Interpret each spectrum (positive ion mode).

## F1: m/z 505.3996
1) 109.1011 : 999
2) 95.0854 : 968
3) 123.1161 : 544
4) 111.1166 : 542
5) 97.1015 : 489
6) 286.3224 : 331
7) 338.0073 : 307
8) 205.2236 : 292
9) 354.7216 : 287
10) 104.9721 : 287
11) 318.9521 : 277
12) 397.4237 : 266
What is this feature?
Best ion formula, uncertain: C30H53N2O4+. Estimated probability 0.72. Retention time: 4151 s.

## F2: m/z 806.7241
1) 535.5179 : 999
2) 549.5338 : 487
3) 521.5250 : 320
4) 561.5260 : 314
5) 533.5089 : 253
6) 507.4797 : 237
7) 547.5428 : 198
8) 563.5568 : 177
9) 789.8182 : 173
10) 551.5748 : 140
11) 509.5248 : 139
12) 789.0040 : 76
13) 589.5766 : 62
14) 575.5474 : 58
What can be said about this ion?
Composition C50H96NO6+; not identified further. A better scan would help confirm this. Retention time: 4160 s.

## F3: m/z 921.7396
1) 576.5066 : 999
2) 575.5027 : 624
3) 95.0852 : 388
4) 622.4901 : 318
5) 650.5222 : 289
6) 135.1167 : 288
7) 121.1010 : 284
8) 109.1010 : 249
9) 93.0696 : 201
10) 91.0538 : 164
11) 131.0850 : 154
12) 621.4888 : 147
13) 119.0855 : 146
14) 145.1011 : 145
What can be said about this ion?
Low-mass fragments fit 135.1167 C10H15+, 131.0850 C10H11+, 121.1010 C9H13+, 119.0855 C9H11+, 109.1010 C8H13+, 95.0852 C7H11+, 93.0696 C7H9+, 91.0538 C7H7+. Retention time: 4161 s.

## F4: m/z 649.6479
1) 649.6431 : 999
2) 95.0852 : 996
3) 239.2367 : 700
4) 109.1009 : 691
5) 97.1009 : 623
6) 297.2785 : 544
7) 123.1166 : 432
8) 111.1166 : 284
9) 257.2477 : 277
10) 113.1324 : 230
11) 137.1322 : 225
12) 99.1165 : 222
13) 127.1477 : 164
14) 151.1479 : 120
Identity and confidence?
Low-mass fragments fit 137.1322 C10H17+, 123.1166 C9H15+, 113.1324 C8H17+, 111.1166 C8H15+, 109.1009 C8H13+, 99.1165 C7H15+, 97.1009 C7H13+, 95.0852 C7H11+. Candidate ion formulas, none certain: C43H85O3+ (95% of fragment height). The first would be C43H84O3 as [M+H]+. Retention time: 4164 s.

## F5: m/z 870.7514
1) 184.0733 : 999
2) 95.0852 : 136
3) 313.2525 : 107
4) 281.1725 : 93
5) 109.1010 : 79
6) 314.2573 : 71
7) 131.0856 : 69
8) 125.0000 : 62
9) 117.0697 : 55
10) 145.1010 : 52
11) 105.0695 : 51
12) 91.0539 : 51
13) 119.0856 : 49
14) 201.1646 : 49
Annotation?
Low-mass fragments fit 145.1010 C11H13+, 131.0856 C10H11+, 117.0697 C9H9+, 109.1010 C8H13+, 105.0695 C8H9+, 95.0852 C7H11+, 91.0539 C7H7+. Retention time: 4171 s.

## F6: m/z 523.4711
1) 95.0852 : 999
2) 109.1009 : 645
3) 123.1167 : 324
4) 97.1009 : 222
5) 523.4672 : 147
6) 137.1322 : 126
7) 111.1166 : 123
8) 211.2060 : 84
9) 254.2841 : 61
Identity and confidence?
Best ion formula, uncertain: C33H63O4+. Retention time: 4177 s.

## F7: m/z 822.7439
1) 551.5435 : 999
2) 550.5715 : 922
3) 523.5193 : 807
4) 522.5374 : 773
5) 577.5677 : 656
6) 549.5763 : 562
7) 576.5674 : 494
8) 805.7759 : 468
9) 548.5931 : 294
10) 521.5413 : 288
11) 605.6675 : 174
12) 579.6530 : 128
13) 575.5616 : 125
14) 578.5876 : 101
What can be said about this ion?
Best ion formula, uncertain: C51H98NO6+. What was isolated is the M+2 isotope of that ion. Retention time: 4180 s.

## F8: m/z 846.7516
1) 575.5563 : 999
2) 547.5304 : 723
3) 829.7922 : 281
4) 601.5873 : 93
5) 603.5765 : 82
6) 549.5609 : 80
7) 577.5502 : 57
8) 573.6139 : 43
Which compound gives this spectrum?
Composition C53H100NO6+; not identified further. A better scan would help confirm this. Retention time: 4180 s.

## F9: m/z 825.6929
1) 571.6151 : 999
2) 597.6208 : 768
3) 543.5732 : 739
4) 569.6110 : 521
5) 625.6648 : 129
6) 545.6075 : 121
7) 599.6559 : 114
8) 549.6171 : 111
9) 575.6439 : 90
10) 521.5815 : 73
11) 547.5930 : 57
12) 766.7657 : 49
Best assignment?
Composition C51H94NaO6+; not identified further. A better scan would help confirm this. Retention time: 4182 s.

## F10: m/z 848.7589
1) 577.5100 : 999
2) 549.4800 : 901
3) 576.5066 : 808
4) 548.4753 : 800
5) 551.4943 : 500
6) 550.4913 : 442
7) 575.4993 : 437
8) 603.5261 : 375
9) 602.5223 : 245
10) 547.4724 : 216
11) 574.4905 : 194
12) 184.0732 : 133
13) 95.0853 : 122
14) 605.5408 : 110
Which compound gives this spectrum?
Best ion formula, uncertain: C53H100NO6+. What was isolated is the M+2 isotope of that ion. Retention time: 4186 s.

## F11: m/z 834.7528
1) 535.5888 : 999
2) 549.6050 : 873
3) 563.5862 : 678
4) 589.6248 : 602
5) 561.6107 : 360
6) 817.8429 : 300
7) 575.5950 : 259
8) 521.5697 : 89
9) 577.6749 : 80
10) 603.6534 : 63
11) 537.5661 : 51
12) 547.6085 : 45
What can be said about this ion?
Best ion formula, uncertain: C52H100NO6+. A better scan would help confirm this. Retention time: 4202 s.

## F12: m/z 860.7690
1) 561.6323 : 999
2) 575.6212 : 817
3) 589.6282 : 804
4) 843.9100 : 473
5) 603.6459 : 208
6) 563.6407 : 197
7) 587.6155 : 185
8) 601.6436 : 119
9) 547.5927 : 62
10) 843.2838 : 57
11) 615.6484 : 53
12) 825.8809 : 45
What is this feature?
Likely formula C54H98O6 ([M+NH4]+, ion C54H102NO6+). Estimated probability 0.73. Retention time: 4210 s.

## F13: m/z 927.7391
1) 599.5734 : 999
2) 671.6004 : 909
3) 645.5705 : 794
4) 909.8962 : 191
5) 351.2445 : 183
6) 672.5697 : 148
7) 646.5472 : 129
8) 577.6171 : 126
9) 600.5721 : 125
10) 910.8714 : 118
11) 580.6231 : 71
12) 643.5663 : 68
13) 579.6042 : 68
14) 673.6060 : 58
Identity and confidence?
Composition C59H100NaO6+; not identified further. A better scan would help confirm this. Retention time: 4214 s.

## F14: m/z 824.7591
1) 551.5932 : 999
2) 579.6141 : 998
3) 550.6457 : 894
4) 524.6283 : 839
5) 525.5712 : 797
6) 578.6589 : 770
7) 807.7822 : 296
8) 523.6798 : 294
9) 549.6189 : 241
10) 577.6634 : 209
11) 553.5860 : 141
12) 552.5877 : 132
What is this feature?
Best ion formula, uncertain: C51H100NO6+. What was isolated is the M+2 isotope of that ion. Retention time: 4220 s.

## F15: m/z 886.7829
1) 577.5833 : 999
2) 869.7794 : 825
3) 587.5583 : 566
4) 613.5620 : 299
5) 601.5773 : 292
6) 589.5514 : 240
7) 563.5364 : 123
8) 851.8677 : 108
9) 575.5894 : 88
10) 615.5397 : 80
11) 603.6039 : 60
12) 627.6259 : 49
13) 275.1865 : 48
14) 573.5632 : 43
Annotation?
Composition C56H104NO6+; not identified further. A better scan would help confirm this. Estimated probability 0.97. Retention time: 4222 s.

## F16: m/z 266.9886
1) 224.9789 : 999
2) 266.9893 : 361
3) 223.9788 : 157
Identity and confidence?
Likely inorganic or metal-containing ion. Estimated probability 0.80. Retention time: 4223 s.

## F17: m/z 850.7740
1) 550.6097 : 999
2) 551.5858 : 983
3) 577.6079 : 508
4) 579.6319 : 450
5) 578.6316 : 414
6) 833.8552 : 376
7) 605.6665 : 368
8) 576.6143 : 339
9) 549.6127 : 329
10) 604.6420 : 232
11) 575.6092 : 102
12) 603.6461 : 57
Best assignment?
Best ion formula, uncertain: C53H102NO6+. What was isolated is the M+2 isotope of that ion. Retention time: 4227 s.

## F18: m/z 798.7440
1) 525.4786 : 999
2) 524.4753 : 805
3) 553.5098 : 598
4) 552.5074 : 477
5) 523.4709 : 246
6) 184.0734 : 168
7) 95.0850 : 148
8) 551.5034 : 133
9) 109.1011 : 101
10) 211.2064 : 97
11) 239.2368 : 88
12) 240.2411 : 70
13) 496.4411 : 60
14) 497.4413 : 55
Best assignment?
Best ion formula, uncertain: C49H98NO6+. What was isolated is the M+2 isotope of that ion. Retention time: 4228 s.

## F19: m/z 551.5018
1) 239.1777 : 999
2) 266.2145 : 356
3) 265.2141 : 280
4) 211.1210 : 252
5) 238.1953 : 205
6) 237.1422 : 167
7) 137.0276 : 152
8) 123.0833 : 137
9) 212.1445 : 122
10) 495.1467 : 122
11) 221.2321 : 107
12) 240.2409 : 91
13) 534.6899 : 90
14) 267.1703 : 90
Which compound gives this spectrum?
Composition C35H67O4+; not identified further. A better scan would help confirm this. Retention time: 4229 s.

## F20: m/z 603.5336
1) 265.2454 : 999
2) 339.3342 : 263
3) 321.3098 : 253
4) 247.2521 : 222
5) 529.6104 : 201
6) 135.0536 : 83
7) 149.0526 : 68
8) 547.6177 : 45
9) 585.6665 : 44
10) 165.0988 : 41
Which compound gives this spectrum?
Composition C39H71O4+; not identified further. A better scan would help confirm this. Retention time: 4233 s.

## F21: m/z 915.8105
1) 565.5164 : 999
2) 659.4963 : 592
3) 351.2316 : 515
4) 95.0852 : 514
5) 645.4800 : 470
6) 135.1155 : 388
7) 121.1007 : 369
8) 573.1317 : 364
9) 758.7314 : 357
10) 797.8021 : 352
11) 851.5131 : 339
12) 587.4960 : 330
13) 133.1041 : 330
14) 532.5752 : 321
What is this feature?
Best ion formula, uncertain: C57H107N2O6+. This ion alone may not settle the call. Retention time: 4236 s.

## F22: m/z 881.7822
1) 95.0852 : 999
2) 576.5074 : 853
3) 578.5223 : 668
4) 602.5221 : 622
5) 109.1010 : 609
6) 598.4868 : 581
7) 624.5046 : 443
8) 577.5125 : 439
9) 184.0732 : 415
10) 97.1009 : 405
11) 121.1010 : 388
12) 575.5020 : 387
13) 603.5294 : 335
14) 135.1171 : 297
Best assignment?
Low-mass fragments fit 135.1171 C10H15+, 121.1010 C9H13+, 109.1010 C8H13+, 97.1009 C7H13+, 95.0852 C7H11+. Retention time: 4244 s.

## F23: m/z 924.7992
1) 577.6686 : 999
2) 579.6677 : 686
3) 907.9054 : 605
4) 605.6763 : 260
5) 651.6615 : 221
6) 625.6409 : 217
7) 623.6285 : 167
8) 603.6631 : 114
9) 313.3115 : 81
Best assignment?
Best ion formula, uncertain: C59H106NO6+. Retention time: 4248 s.

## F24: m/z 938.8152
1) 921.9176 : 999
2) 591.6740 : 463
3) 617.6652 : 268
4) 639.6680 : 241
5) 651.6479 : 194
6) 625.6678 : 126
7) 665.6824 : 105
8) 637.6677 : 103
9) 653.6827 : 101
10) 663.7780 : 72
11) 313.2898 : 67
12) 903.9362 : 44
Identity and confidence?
Assigned ions: 665.6824 C44H89O3+, 313.2898 C23H37+. Best ion formula, uncertain: C60H108NO6+. Retention time: 4252 s.

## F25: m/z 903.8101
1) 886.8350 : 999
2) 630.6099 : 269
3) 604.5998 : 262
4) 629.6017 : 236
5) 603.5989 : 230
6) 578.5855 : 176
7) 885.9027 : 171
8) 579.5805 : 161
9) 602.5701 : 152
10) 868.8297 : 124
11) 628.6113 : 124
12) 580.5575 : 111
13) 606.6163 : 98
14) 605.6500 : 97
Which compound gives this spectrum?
Best ion formula, uncertain: C56H107N2O6+. This ion alone may not settle the call. Retention time: 4253 s.

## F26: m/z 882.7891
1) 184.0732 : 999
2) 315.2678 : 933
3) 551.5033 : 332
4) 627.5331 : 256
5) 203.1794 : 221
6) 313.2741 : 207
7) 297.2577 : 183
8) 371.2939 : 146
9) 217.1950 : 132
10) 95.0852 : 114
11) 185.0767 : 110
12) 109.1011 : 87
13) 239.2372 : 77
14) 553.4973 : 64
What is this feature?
Low-mass fragments fit 109.1011 C8H13+, 95.0852 C7H11+. Retention time: 4260 s.

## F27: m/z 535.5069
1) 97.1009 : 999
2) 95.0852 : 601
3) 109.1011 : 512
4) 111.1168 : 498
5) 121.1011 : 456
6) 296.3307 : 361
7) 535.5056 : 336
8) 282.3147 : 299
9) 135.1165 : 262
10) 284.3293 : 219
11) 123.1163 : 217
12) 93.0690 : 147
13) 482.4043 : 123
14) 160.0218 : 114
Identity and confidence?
Low-mass fragments fit 135.1165 C10H15+, 123.1163 C9H15+, 121.1011 C9H13+, 111.1168 C8H15+, 109.1011 C8H13+, 97.1009 C7H13+, 95.0852 C7H11+. Candidate ion formulas, none certain: C35H67O3+ (49% of fragment height). The first would be C35H66O3 as [M+H]+. Retention time: 4267 s.

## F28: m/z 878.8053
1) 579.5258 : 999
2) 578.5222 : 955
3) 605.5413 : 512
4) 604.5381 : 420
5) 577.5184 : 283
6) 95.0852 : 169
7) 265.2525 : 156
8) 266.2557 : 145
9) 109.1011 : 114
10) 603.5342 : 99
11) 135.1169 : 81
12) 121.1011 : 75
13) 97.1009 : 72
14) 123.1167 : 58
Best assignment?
Low-mass fragments fit 135.1169 C10H15+, 123.1167 C9H15+, 121.1011 C9H13+, 109.1011 C8H13+, 97.1009 C7H13+, 95.0852 C7H11+. Retention time: 4270 s.

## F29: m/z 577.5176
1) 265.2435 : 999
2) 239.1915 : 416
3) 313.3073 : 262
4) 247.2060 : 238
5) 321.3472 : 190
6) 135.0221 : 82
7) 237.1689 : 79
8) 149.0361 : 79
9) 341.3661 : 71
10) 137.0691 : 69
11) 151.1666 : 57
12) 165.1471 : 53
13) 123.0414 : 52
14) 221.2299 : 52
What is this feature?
Best ion formula, uncertain: C37H69O4+. A better scan would help confirm this. Retention time: 4282 s.

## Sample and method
Sample origin: Homo sapiens
Instrument: LTQ Orbitrap Velos
Method: lipidomics, positive mode
Material: Calu-3 2B4 cells
Treatment: MERS-CoV expressing RFP infection
Time: 7 hours
Data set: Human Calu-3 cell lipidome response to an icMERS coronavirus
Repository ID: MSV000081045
